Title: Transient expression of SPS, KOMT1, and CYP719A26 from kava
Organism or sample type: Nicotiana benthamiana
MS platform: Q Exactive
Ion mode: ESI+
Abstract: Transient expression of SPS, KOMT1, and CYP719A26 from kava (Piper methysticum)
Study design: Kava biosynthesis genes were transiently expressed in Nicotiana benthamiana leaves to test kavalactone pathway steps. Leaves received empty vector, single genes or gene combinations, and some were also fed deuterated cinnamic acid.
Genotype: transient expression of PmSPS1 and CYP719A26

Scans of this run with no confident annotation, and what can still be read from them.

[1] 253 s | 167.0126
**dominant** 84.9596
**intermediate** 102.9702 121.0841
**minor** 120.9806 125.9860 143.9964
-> Likely inorganic or metal-containing ion. Confidence 0.80.

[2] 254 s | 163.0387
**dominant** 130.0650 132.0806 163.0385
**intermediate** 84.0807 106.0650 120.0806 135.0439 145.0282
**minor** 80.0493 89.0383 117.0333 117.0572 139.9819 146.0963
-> Ion formula C9H7O3+; adduct and structure open.

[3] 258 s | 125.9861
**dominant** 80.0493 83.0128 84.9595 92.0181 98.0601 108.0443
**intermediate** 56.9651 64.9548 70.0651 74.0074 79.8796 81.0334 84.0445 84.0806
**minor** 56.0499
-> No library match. No confident formula.
